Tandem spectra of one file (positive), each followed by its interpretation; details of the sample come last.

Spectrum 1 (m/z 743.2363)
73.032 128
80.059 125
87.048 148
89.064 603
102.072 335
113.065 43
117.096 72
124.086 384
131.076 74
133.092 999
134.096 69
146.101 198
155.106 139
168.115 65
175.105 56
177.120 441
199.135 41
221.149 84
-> By mass alone: 155.106 C9H15O2+, 124.086 C6H10N3+. tR 321 s.

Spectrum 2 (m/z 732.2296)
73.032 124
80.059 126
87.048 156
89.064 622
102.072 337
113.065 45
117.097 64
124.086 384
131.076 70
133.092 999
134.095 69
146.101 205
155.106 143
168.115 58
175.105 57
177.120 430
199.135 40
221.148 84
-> By mass alone: 155.106 C9H15O2+, 124.086 C6H10N3+. tR 321 s.

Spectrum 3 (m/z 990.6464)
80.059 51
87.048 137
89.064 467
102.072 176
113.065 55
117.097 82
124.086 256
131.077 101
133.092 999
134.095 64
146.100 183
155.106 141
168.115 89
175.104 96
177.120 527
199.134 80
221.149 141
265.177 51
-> By mass alone: 155.106 C9H15O2+, 124.086 C6H10N3+. tR 322 s.

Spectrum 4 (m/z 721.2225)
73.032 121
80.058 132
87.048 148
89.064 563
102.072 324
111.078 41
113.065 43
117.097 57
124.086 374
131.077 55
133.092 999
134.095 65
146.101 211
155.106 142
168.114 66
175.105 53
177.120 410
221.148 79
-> By mass alone: 155.106 C9H15O2+, 124.086 C6H10N3+. tR 322 s.

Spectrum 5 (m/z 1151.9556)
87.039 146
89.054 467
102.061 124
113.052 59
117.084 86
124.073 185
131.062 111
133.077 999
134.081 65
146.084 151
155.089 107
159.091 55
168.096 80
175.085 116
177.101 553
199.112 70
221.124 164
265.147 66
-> By mass alone: 159.091 C10H11N2+. tR 329 s.

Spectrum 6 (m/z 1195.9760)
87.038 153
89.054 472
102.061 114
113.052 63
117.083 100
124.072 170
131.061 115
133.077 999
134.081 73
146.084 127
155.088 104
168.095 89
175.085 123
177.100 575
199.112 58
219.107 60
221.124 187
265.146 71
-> Unassigned. tR 330 s.

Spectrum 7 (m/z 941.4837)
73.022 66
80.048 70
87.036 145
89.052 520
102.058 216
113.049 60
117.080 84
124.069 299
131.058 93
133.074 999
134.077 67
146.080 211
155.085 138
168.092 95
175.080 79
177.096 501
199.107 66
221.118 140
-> By mass alone: 155.085 C12H11+, 146.080 C6H12NO3+. tR 331 s.

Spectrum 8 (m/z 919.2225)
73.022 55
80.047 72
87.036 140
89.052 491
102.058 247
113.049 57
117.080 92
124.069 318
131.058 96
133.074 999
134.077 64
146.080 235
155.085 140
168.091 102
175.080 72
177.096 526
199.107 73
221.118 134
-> By mass alone: 155.085 C12H11+, 146.080 C6H12NO3+. tR 331 s.

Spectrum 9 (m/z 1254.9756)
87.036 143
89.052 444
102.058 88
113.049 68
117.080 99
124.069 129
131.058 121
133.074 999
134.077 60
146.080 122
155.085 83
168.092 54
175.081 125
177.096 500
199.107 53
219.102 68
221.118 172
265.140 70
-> By mass alone: 155.085 C12H11+, 146.080 C6H12NO3+. tR 332 s.

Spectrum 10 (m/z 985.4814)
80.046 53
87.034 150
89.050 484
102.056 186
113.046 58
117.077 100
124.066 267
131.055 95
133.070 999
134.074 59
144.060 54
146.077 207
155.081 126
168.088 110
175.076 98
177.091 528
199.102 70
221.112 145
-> By mass alone: 168.088 C6H10N5O+, 155.081 C7H11N2O2+. tR 333 s.

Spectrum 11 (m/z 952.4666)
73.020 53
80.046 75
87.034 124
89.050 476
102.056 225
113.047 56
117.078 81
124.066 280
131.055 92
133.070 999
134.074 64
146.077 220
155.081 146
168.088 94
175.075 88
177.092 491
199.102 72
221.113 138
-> By mass alone: 168.088 C6H10N5O+, 155.081 C7H11N2O2+. tR 333 s.

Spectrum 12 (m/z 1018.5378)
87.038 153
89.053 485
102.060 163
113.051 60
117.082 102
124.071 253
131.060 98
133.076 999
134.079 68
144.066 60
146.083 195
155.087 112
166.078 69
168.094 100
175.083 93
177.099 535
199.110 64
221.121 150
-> By mass alone: 144.066 C6H10NO3+, 133.076 C8H9N2+, 131.060 C8H7N2+. tR 334 s.

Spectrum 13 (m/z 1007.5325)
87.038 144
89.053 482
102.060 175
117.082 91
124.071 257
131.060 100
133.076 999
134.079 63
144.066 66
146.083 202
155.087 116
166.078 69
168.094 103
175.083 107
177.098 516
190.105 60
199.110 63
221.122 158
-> By mass alone: 144.066 C6H10NO3+, 133.076 C8H9N2+, 131.060 C8H7N2+. tR 334 s.

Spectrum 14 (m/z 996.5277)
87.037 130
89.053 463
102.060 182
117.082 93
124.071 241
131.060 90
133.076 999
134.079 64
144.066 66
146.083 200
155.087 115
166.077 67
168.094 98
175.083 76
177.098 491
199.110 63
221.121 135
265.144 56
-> By mass alone: 144.066 C6H10NO3+, 133.076 C8H9N2+, 131.060 C8H7N2+. tR 334 s.

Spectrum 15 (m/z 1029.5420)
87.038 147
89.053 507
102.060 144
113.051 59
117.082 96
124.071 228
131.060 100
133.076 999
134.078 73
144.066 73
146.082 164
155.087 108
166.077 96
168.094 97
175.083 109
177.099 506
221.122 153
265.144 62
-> By mass alone: 144.066 C6H10NO3+, 133.076 C8H9N2+, 131.060 C8H7N2+. tR 335 s.

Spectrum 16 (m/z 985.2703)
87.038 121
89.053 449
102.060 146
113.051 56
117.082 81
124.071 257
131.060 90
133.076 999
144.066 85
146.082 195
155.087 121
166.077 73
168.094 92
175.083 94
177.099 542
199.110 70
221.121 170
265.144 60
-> By mass alone: 133.076 C8H9N2+, 131.060 C8H7N2+. tR 335 s.

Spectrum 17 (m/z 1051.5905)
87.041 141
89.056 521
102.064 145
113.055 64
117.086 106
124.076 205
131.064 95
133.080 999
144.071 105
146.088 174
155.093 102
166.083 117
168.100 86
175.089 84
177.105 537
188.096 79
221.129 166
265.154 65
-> By mass alone: 155.093 C6H11N4O+, 124.076 C7H10NO+. tR 336 s.

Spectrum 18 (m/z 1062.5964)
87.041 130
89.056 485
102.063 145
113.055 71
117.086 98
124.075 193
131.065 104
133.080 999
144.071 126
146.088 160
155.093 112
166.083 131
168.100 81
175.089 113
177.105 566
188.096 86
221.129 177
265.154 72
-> By mass alone: 155.093 C6H11N4O+, 124.075 C7H10NO+. tR 336 s.

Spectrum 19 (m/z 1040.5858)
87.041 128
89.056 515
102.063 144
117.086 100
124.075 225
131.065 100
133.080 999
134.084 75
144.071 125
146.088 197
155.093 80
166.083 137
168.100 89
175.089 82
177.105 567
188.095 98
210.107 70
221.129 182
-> By mass alone: 155.093 C6H11N4O+, 124.075 C7H10NO+. tR 336 s.

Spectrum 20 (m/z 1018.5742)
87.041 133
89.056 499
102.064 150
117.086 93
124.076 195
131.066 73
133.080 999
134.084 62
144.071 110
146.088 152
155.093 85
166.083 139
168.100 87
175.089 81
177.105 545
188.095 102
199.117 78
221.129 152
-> By mass alone: 155.093 C6H11N4O+, 124.076 C7H10NO+. tR 337 s.

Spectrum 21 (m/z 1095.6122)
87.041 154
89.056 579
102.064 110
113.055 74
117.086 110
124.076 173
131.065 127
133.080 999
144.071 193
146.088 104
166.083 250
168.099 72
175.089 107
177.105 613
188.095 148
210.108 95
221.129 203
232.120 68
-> Tentative composition C48H96NaO25+. This ion alone may not settle the call. Some main peaks are unassigned, so the spectrum may be mixed. tR 338 s.

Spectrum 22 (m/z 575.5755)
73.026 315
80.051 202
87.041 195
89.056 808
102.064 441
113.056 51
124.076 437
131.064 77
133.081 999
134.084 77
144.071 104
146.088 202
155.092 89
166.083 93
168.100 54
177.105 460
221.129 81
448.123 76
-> By mass alone: 155.092 C6H11N4O+, 124.076 C7H10NO+. tR 340 s.

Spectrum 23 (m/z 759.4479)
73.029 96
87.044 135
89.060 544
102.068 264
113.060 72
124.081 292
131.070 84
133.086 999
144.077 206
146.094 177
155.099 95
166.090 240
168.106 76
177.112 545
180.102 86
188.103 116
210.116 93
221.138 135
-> By mass alone: 133.086 C6H13O3+, 131.070 C6H11O3+, 113.060 C6H9O2+, 89.060 C4H9O2+, 87.044 C4H7O2+. tR 342 s.

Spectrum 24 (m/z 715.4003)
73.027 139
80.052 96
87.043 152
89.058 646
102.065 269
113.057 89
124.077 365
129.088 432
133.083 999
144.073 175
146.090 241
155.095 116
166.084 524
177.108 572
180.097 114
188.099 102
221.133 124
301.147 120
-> By mass alone: 102.065 C3H8N3O+. tR 358 s.

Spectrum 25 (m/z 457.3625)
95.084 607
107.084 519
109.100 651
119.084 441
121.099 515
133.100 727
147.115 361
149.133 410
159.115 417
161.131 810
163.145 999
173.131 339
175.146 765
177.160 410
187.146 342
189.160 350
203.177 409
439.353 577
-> Mass differences fit H2O to 439.353. tR 366 s.

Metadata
Species: Homo sapiens
Instrument: maXis
Preparation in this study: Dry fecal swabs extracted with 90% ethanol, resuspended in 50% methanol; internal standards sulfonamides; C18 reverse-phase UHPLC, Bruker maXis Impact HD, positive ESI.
Material: feces (swab extract)
Method: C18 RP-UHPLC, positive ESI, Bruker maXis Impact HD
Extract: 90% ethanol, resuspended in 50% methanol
Title: feeding study
Keywords: human, fecal, swab wash test
